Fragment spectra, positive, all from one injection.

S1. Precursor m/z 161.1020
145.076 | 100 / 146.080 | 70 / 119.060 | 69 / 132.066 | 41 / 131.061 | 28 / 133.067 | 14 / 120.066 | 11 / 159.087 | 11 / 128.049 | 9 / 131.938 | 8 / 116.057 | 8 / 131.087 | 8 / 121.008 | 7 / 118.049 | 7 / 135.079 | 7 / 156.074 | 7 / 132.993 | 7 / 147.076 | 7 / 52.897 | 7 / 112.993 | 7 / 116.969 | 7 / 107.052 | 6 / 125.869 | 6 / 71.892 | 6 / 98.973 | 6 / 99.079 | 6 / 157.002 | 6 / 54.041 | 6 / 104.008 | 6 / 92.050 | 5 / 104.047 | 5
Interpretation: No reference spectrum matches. No formula scored well. Fragments with one fitting formula: 146.080 C6H12NO3+. Observed at 3.3 min.

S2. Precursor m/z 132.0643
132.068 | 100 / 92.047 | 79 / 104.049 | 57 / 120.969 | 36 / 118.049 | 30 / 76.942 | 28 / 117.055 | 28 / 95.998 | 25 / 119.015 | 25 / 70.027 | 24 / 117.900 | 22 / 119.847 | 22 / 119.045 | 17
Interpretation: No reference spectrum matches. No formula scored well. Fragments with one fitting formula: 118.049 C4H8NO3+, 70.027 C3H4NO+. Observed at 2.9 min.

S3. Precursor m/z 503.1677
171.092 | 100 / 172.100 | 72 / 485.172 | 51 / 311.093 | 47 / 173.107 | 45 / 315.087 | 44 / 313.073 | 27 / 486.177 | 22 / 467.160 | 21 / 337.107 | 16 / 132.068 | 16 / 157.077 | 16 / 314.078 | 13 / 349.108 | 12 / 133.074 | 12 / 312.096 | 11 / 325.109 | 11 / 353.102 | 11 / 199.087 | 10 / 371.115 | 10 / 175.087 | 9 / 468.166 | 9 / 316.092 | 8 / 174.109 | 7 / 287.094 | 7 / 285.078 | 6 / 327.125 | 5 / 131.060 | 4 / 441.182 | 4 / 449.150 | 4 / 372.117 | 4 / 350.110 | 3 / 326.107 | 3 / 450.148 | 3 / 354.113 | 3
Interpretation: Tentative composition C28H24N4NaO4+. This ion alone may not settle the call. Estimated probability 0.64. Observed at 3.4 min.
Peak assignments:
157.077 = C10H9N2+
171.092 = C11H11N2+
175.087 = C10H11N2O+
199.087 = C12H11N2O+
285.078 = C17H9N4O+
287.094 = C17H11N4O+

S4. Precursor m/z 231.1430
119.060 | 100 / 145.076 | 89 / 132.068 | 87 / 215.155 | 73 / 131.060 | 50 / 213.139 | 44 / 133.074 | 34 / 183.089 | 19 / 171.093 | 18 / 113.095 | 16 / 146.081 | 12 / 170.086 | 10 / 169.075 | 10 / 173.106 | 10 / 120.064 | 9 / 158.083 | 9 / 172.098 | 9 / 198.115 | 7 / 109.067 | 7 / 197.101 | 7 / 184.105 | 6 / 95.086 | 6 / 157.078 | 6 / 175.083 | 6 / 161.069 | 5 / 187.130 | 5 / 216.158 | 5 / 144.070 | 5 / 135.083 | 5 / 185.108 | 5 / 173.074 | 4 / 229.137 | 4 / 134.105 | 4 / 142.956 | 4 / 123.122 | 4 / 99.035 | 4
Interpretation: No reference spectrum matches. Tentative formulas, best first: C9H19N4O3+ 0.11. Fragments with one fitting formula: 95.086 C7H11+. Observed at 3.2 min.

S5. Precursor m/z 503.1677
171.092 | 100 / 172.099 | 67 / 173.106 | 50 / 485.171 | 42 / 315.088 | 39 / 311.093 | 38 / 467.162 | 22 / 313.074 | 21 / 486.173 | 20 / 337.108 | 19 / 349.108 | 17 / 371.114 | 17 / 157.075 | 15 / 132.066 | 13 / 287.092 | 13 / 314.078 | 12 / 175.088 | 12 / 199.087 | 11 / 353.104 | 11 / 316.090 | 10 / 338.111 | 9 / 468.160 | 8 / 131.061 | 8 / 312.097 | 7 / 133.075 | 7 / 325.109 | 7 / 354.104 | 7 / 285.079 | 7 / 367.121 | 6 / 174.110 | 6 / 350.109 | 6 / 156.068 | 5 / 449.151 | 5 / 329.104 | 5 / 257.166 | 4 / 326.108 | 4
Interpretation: Tentative composition C28H24N4NaO4+. This ion alone may not settle the call. Estimated probability 0.54. Observed at 3.4 min.
Peak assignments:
171.092 = C11H11N2+
175.088 = C10H11N2O+
199.087 = C12H11N2O+
285.079 = C17H9N4O+

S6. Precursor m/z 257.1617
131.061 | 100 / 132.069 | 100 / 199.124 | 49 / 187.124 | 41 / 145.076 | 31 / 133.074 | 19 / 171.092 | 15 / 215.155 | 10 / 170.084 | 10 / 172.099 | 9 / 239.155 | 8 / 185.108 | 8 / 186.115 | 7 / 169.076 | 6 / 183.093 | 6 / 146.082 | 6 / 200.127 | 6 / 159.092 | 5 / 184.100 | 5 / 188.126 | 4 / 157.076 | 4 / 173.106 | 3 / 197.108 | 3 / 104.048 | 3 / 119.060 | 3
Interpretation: Tentative composition C16H21N2O+. A better scan would help confirm this. Estimated probability 0.77. Observed at 3.2 min.
Peak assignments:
145.076 = C9H9N2+
159.092 = C10H11N2+ loss of C6H10O
169.076 = C11H9N2+ loss of C5H12O
171.092 = C11H11N2+ loss of C5H10O
183.093 = C12H11N2+ loss of C4H10O
185.108 = C12H13N2+ loss of C4H8O
187.124 = C12H15N2+ loss of C4H6O
199.124 = C13H15N2+ loss of C3H6O
215.155 = C14H19N2+ loss of C2H2O
239.155 = C16H19N2+ loss of H2O

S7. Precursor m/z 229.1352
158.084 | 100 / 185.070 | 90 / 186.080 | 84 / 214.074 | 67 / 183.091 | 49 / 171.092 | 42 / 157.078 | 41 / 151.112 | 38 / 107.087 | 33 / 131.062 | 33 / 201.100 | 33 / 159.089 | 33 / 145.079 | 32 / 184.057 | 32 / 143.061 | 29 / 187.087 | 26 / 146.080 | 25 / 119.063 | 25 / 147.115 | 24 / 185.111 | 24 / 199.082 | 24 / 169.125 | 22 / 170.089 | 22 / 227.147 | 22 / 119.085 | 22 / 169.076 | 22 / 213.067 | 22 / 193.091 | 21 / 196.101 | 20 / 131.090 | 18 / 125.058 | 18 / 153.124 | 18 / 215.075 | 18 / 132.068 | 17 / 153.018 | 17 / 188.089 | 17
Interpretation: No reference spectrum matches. Tentative formulas, best first: C14H17N2O+ 0.10. Fragments with one fitting formula: 107.087 C8H11+. Observed at 3.5 min.

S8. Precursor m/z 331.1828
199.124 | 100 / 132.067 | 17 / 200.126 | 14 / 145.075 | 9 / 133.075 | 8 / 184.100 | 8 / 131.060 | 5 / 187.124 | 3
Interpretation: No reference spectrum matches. Tentative formulas, best first: C15H27N2O6+ 0.09. Observed at 2.9 min.

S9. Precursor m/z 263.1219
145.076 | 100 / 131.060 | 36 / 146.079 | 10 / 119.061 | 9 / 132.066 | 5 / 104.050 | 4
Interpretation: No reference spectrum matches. Tentative formulas, best first: C10H19N2O6+ 0.21; C14H19N2OS+ 0.11. Observed at 2.8 min.

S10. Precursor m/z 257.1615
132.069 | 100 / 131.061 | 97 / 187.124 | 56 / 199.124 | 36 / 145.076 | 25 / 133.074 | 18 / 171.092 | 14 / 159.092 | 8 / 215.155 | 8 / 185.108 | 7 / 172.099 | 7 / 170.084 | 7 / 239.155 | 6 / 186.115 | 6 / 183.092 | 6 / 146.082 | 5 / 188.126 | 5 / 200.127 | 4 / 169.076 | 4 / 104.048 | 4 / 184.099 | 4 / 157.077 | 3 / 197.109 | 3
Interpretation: Tentative composition C16H21N2O+. A better scan would help confirm this. Estimated probability 0.79. Observed at 3.3 min.
Peak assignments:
104.048 = C7H6N+
145.076 = C9H9N2+
159.092 = C10H11N2+ loss of C6H10O
169.076 = C11H9N2+ loss of C5H12O
171.092 = C11H11N2+ loss of C5H10O
183.092 = C12H11N2+ loss of C4H10O
185.108 = C12H13N2+ loss of C4H8O
187.124 = C12H15N2+ loss of C4H6O
199.124 = C13H15N2+ loss of C3H6O
215.155 = C14H19N2+ loss of C2H2O
239.155 = C16H19N2+ loss of H2O

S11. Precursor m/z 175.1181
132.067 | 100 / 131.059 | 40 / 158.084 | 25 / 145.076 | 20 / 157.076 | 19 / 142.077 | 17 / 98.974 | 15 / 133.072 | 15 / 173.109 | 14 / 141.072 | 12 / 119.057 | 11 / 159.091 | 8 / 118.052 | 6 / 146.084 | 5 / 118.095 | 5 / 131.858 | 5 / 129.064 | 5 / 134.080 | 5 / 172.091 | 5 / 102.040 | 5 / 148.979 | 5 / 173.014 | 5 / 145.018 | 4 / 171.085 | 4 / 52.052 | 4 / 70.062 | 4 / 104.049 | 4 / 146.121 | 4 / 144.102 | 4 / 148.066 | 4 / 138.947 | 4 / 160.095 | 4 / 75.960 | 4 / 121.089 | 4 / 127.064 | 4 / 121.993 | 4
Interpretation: Tentative composition C9H16N2Na+. This ion alone may not settle the call. Estimated probability 0.52. Observed at 3.5 min.
Peak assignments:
119.057 = C5H8N2Na+ loss of C4H8
159.091 = C8H12N2Na+ loss of CH4

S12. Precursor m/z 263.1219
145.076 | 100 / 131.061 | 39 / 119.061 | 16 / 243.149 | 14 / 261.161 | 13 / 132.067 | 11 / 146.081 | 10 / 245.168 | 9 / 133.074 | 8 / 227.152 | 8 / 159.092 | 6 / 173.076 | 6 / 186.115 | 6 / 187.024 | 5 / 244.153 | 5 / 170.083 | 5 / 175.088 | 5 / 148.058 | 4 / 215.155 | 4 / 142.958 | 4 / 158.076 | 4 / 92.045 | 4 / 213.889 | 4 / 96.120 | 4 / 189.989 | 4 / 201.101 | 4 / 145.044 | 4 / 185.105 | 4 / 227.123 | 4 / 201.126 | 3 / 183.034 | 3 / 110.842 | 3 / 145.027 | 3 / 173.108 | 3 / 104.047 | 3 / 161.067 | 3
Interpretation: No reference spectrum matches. Tentative formulas, best first: C10H19N2O6+ 0.18. Observed at 2.9 min.

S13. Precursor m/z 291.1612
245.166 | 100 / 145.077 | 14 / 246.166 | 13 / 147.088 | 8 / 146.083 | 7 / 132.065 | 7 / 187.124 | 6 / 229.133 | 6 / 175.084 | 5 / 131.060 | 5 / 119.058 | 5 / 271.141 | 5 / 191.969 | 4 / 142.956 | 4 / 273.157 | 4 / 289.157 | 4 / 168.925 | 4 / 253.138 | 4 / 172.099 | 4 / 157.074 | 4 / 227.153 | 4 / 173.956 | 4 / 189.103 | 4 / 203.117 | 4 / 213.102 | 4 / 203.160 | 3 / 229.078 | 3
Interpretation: Tentative composition C18H19N4+. A better scan would help confirm this. Some main peaks are unassigned, so the spectrum may be mixed. Observed at 2.9 min.

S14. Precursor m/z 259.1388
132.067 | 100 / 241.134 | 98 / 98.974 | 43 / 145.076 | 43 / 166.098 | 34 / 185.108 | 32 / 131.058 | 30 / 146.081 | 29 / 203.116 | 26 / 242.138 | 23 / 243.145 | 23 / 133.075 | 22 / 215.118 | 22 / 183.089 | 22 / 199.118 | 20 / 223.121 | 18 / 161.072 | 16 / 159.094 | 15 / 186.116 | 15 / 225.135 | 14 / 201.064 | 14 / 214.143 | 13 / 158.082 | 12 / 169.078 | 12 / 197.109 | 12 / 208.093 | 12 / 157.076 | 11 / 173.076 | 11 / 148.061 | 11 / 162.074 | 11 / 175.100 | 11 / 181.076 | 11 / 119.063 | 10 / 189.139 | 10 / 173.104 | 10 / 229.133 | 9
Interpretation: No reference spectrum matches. No formula scored well. Losses from the precursor: C2H4O2 to 199.118. Observed at 2.9 min.

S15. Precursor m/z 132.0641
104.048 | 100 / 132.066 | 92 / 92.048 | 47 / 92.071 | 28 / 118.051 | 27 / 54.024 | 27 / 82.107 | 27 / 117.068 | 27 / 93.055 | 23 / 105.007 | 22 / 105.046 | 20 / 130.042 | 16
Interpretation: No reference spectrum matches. Tentative formulas, best first: C5H10NO3+ 0.33. Fragments with one fitting formula: 92.071 C3H10NO2+. Observed at 3.0 min.

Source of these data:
Mass spectrometer: impact
Study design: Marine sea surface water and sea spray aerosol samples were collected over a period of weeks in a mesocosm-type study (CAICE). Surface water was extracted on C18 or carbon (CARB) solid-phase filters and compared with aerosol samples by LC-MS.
This injection: material: sea spray aerosol; extract: aerosol headspace collection; method: injection 10 uL
Project: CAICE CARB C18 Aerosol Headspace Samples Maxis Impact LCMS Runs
